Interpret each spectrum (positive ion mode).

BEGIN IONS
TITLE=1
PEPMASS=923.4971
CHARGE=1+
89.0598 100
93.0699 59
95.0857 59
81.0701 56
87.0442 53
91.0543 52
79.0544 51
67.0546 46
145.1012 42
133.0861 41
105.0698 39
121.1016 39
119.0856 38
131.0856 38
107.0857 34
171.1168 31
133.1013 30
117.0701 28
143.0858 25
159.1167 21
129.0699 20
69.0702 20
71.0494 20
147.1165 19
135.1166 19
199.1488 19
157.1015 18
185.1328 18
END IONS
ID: By mass alone: 171.1168 C13H15+, 159.1167 C12H15+, 157.1015 C12H13+, 147.1165 C11H15+, 145.1012 C11H13+, 143.0858 C11H11+, 135.1166 C10H15+, 131.0856 C10H11+, 129.0699 C10H9+, 121.1016 C9H13+, 119.0856 C9H11+, 117.0701 C9H9+, 107.0857 C8H11+, 105.0698 C8H9+, 95.0857 C7H11+, 93.0699 C7H9+, 91.0543 C7H7+, 89.0598 C4H9O2+, 87.0442 C4H7O2+, 81.0701 C6H9+, 79.0544 C6H7+, 71.0494 C4H7O+, 69.0702 C5H9+, 67.0546 C5H7+. Retention 460 s.

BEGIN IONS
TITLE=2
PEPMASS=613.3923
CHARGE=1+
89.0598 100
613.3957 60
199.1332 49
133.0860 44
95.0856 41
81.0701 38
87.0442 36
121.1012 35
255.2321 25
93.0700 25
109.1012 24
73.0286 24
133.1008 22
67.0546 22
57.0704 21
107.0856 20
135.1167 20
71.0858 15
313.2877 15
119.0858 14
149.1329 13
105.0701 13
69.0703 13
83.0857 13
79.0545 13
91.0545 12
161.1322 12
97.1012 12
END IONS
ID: By mass alone: 161.1322 C12H17+, 149.1329 C11H17+, 135.1167 C10H15+, 121.1012 C9H13+, 119.0858 C9H11+, 109.1012 C8H13+, 107.0856 C8H11+, 105.0701 C8H9+, 97.1012 C7H13+, 95.0856 C7H11+, 93.0700 C7H9+, 91.0545 C7H7+, 89.0598 C4H9O2+, 87.0442 C4H7O2+, 83.0857 C6H11+, 81.0701 C6H9+, 79.0545 C6H7+, 73.0286 C3H5O2+, 71.0858 C5H11+, 69.0703 C5H9+, 67.0546 C5H7+, 57.0704 C4H9+. Ranked ion formulas (unconfirmed): C33H57O10+ (score 0.41, explains 96%). Retention 461 s.

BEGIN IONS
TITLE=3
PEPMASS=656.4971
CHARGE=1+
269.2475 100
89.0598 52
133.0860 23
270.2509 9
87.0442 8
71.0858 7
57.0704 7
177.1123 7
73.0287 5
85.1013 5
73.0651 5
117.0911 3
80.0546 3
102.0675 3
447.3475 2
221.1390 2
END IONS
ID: C33H70NO11+; most likely C33H66O11 as [M+NH4]+. No structure assigned. Likely class: Fatty Acyls. Retention 468 s.
Peak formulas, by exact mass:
- 57.0704 C4H9+
- 71.0858 C5H11+
- 73.0287 C3H5O2+
- 73.0651 C4H9O+
- 85.1013 C6H13+
- 87.0442 C4H7O2+
- 89.0598 C4H9O2+
- 269.2475 C17H33O2+
Structure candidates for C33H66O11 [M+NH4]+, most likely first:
- CCCCCCCCCCCCCCC(=O)OCCOCCOCCOCCOCCOCCOCCOCCOCCO (in silico): 16%
- CC(C)CCCCCCCCCCCC(=O)OCCOCCOCCOCCOCCOCCOCCOCCOCCO (in silico): 3%
- something else: 81%

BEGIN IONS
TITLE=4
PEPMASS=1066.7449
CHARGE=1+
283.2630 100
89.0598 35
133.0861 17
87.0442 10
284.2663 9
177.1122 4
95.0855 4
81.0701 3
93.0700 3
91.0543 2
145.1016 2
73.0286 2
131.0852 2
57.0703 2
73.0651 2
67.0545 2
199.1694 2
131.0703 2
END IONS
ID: C52H108NO20+; most likely C52H104O20 as [M+NH4]+. No structure assigned. Retention 475 s.
Peak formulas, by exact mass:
- 87.0442 C4H7O2+
- 89.0598 C4H9O2+
- 283.2630 C18H35O2+
Structure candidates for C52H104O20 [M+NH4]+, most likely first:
- CCCCCCCCCCCCCCCC(=O)OCCOCCOCCOCCOCCOCCOCCOCCOCCOCCOCCOCCOCCOCCOCCOCCOCCOCCO (in silico): 20%
- something else: 80%

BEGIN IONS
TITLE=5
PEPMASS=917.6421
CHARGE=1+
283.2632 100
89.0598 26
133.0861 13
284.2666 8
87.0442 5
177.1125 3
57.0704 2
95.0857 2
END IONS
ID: Tentative composition C46H93O17+. Another ion of the same compound would help confirm this. Retention 480 s.
Peak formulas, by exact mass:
- 87.0442 C4H7O2+
- 89.0598 C4H9O2+
- 283.2632 C18H35O2+

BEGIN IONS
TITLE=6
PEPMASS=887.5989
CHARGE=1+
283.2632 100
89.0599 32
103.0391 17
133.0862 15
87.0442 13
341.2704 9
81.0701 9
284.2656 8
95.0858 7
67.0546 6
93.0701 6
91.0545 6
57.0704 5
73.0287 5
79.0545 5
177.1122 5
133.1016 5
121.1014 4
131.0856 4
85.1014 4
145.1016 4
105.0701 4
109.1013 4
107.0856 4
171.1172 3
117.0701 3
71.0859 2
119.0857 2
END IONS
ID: By mass alone: 103.0391 C4H7O3+, 95.0858 C7H11+, 93.0701 C7H9+, 91.0545 C7H7+, 89.0599 C4H9O2+, 87.0442 C4H7O2+, 81.0701 C6H9+, 79.0545 C6H7+, 73.0287 C3H5O2+, 67.0546 C5H7+, 57.0704 C4H9+. Retention 483 s.

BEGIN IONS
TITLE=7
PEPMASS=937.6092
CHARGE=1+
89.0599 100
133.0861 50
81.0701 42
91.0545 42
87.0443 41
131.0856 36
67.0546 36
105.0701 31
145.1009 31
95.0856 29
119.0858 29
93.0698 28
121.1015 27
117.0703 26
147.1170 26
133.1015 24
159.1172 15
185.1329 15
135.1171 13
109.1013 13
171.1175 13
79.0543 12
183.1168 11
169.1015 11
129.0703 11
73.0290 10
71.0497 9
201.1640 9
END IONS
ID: By mass alone: 171.1175 C13H15+, 169.1015 C13H13+, 159.1172 C12H15+, 147.1170 C11H15+, 145.1009 C11H13+, 135.1171 C10H15+, 131.0856 C10H11+, 129.0703 C10H9+, 121.1015 C9H13+, 119.0858 C9H11+, 117.0703 C9H9+, 109.1013 C8H13+, 105.0701 C8H9+, 95.0856 C7H11+, 93.0698 C7H9+, 91.0545 C7H7+, 89.0599 C4H9O2+, 87.0443 C4H7O2+, 81.0701 C6H9+, 79.0543 C6H7+, 73.0290 C3H5O2+, 71.0497 C4H7O+, 67.0546 C5H7+. Retention 485 s.

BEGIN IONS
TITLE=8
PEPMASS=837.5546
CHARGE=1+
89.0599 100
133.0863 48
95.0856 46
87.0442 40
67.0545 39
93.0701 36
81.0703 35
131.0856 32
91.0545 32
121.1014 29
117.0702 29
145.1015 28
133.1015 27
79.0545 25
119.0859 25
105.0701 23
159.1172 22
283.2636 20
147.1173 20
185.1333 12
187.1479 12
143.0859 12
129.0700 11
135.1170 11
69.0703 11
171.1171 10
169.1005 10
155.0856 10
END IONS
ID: By mass alone: 171.1171 C13H15+, 169.1005 C13H13+, 159.1172 C12H15+, 155.0856 C12H11+, 147.1173 C11H15+, 145.1015 C11H13+, 143.0859 C11H11+, 135.1170 C10H15+, 131.0856 C10H11+, 129.0700 C10H9+, 121.1014 C9H13+, 119.0859 C9H11+, 117.0702 C9H9+, 105.0701 C8H9+, 95.0856 C7H11+, 93.0701 C7H9+, 91.0545 C7H7+, 89.0599 C4H9O2+, 87.0442 C4H7O2+, 81.0703 C6H9+, 79.0545 C6H7+, 69.0703 C5H9+, 67.0545 C5H7+. Retention 486 s.

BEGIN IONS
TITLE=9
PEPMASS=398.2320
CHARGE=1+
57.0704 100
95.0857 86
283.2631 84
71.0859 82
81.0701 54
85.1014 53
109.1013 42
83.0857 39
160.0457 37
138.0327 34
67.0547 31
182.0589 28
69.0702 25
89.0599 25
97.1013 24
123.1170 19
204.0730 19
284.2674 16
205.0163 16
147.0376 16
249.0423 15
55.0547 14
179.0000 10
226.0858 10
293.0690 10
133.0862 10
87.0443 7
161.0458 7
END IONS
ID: By mass alone: 123.1170 C9H15+, 109.1013 C8H13+, 97.1013 C7H13+, 95.0857 C7H11+, 89.0599 C4H9O2+, 87.0443 C4H7O2+, 85.1014 C6H13+, 83.0857 C6H11+, 81.0701 C6H9+, 71.0859 C5H11+, 69.0702 C5H9+, 67.0547 C5H7+, 57.0704 C4H9+, 55.0547 C4H7+. Retention 487 s.

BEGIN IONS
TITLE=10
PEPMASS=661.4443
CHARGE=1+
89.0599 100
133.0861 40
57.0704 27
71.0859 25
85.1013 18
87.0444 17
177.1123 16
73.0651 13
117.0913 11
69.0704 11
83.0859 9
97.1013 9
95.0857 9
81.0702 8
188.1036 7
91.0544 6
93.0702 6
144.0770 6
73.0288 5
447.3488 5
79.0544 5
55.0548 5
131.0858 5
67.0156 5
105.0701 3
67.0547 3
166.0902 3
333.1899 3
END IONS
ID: By mass alone: 144.0770 C5H10N3O2+, 117.0913 C6H13O2+, 97.1013 C7H13+, 95.0857 C7H11+, 93.0702 C7H9+, 91.0544 C7H7+, 89.0599 C4H9O2+, 87.0444 C4H7O2+, 85.1013 C6H13+, 83.0859 C6H11+, 81.0702 C6H9+, 79.0544 C6H7+, 73.0651 C4H9O+, 73.0288 C3H5O2+, 71.0859 C5H11+, 69.0704 C5H9+, 57.0704 C4H9+. Retention 487 s.

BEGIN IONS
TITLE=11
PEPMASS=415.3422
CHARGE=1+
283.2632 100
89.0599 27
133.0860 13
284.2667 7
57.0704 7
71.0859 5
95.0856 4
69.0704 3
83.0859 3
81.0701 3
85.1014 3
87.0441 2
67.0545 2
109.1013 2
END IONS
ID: Tentative composition C24H47O5+. Likely class: Fatty Acyls. Retention 488 s.
Peak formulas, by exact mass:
- 57.0704 C4H9+
- 71.0859 C5H11+
- 283.2632 C18H35O2+ (C6H12O3 lost)

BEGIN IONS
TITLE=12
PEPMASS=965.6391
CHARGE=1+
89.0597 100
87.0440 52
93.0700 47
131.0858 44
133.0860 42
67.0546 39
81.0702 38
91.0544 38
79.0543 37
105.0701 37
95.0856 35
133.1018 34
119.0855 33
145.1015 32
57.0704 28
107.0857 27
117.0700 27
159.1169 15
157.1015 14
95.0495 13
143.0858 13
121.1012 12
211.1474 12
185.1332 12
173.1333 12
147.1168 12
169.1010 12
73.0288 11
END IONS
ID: By mass alone: 173.1333 C13H17+, 169.1010 C13H13+, 159.1169 C12H15+, 157.1015 C12H13+, 147.1168 C11H15+, 145.1015 C11H13+, 143.0858 C11H11+, 131.0858 C10H11+, 121.1012 C9H13+, 119.0855 C9H11+, 117.0700 C9H9+, 107.0857 C8H11+, 105.0701 C8H9+, 95.0856 C7H11+, 95.0495 C6H7O+, 93.0700 C7H9+, 91.0544 C7H7+, 89.0597 C4H9O2+, 87.0440 C4H7O2+, 81.0702 C6H9+, 79.0543 C6H7+, 73.0288 C3H5O2+, 67.0546 C5H7+, 57.0704 C4H9+. Retention 488 s.

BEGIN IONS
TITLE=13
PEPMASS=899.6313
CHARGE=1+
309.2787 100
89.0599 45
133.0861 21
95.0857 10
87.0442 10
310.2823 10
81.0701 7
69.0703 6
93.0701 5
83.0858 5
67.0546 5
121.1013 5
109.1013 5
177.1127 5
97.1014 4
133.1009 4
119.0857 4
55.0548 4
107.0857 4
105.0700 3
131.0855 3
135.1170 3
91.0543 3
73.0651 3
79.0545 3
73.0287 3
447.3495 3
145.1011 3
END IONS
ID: Tentative composition C46H91O16+. Another ion of the same compound would help confirm this. Retention 489 s.
Peak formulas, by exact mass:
- 67.0546 C5H7+
- 69.0703 C5H9+
- 81.0701 C6H9+
- 83.0858 C6H11+
- 87.0442 C4H7O2+
- 89.0599 C4H9O2+
- 93.0701 C7H9+
- 95.0857 C7H11+
- 109.1013 C8H13+
- 121.1013 C9H13+
- 309.2787 C20H37O2+

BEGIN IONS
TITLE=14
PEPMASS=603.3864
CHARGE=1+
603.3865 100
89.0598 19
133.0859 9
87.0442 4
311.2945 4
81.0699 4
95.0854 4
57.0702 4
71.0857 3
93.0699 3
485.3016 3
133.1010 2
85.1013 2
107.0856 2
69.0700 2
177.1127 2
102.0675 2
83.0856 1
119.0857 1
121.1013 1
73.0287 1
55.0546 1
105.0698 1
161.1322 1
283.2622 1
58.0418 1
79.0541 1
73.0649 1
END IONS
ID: Tentative composition C33H56NaO8+. The call may need more than this one scan. Retention 494 s.
Peak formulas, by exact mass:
- 55.0546 C4H7+
- 57.0702 C4H9+
- 69.0700 C5H9+
- 71.0857 C5H11+
- 73.0287 C3H5O2+
- 73.0649 C4H9O+
- 79.0541 C6H7+
- 81.0699 C6H9+
- 83.0856 C6H11+
- 85.1013 C6H13+
- 87.0442 C4H7O2+
- 93.0699 C7H9+
- 95.0854 C7H11+
- 105.0698 C8H9+
- 107.0856 C8H11+
- 119.0857 C9H11+
- 121.1013 C9H13+
- 161.1322 C12H17+
- 283.2622 C18H35O2+
- 311.2945 C20H39O2+
- 603.3865 precursor

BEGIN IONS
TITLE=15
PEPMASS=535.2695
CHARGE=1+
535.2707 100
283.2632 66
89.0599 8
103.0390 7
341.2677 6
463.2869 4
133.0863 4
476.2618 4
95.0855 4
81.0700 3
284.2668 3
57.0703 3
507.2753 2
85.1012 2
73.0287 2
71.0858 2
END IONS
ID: By mass alone: 103.0390 C4H7O3+, 95.0855 C7H11+, 89.0599 C4H9O2+. Ranked ion formulas (unconfirmed): C32H39O7+ (score 0.45, explains 86%); C27H44NaO7S+ (score 0.09, explains 91%). Retention 494 s.

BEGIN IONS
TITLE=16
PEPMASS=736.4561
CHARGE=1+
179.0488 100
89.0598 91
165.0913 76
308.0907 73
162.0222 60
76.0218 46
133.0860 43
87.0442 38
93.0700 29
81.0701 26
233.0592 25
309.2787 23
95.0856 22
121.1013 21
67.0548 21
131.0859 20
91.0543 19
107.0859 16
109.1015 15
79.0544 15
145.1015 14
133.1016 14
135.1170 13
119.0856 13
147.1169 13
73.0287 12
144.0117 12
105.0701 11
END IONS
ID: C39H66N3O8S+; most likely C39H65N3O8S as [M+H]+. No structure assigned. A better scan would help confirm this. Retention 497 s.
Peak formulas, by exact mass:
- 67.0548 C5H7+
- 73.0287 C3H5O2+
- 76.0218 C2H6NS+
- 79.0544 C6H7+
- 81.0701 C6H9+
- 87.0442 C4H7O2+
- 91.0543 C7H7+
- 93.0700 C7H9+
- 95.0856 C7H11+
- 105.0701 C8H9+
- 107.0859 C8H11+
- 109.1015 C8H13+
- 119.0856 C9H11+
- 121.1013 C9H13+
- 131.0859 C10H11+
- 135.1170 C10H15+
- 144.0117 C5H6NO2S+
- 145.1015 C11H13+
- 147.1169 C11H15+
- 162.0222 C5H8NO3S+
- 165.0913 C10H13O2+
- 309.2787 C20H37O2+

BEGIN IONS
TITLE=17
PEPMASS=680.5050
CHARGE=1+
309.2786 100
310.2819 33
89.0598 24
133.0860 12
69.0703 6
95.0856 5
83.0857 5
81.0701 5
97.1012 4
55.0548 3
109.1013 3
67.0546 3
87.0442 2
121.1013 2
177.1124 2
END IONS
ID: Tentative composition C36H71O11+. The selected precursor is its M+1 isotope peak. Retention 497 s.

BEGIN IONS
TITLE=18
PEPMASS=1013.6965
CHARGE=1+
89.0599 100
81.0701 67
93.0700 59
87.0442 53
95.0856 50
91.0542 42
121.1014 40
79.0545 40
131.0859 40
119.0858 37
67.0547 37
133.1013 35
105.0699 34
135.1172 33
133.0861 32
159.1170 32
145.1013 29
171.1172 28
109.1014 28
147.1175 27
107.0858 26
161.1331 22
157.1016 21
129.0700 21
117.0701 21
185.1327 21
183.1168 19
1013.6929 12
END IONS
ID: C50H102NaO18+; most likely C50H102O18 as [M+Na]+. No structure assigned. Another ion of the same compound would help confirm this. Retention 499 s.
Peak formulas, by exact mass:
- 67.0547 C5H7+
- 79.0545 C6H7+
- 81.0701 C6H9+
- 87.0442 C4H7O2+
- 89.0599 C4H9O2+
- 91.0542 C7H7+
- 93.0700 C7H9+
- 95.0856 C7H11+
- 105.0699 C8H9+
- 107.0858 C8H11+
- 109.1014 C8H13+
- 117.0701 C9H9+
- 119.0858 C9H11+
- 121.1014 C9H13+
- 129.0700 C10H9+
- 131.0859 C10H11+
- 135.1172 C10H15+
- 145.1013 C11H13+
- 147.1175 C11H15+
- 157.1016 C12H13+
- 159.1170 C12H15+
- 161.1331 C12H17+
- 171.1172 C13H15+
- 183.1168 C14H15+
- 185.1327 C14H17+
- 1013.6929 precursor

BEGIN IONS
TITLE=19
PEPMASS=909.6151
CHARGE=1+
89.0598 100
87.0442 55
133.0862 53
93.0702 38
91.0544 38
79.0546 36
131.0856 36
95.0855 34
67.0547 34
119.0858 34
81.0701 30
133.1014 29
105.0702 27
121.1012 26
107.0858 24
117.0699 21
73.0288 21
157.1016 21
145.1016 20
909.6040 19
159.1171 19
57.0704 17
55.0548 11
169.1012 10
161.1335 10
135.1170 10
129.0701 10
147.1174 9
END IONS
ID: By mass alone: 169.1012 C13H13+, 159.1171 C12H15+, 157.1016 C12H13+, 147.1174 C11H15+, 145.1016 C11H13+, 135.1170 C10H15+, 131.0856 C10H11+, 129.0701 C10H9+, 121.1012 C9H13+, 119.0858 C9H11+, 117.0699 C9H9+, 107.0858 C8H11+, 105.0702 C8H9+, 95.0855 C7H11+, 93.0702 C7H9+, 91.0544 C7H7+, 89.0598 C4H9O2+, 87.0442 C4H7O2+, 81.0701 C6H9+, 79.0546 C6H7+, 73.0288 C3H5O2+, 67.0547 C5H7+, 57.0704 C4H9+, 55.0548 C4H7+. Retention 501 s.

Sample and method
Source: Homo sapiens
Acquired on: Q Exactive
Preparation in this study: Swabs extracted with 100% water, 50% or 90% ethanol, or 50% or 90% methanol; C18 reversed-phase UHPLC, Q Exactive, positive mode LC-MS/MS.
Sample: extract: 90% ethanol; method: C18 RP-UHPLC Q Exactive positive; material: feces; swab type: S1
Project: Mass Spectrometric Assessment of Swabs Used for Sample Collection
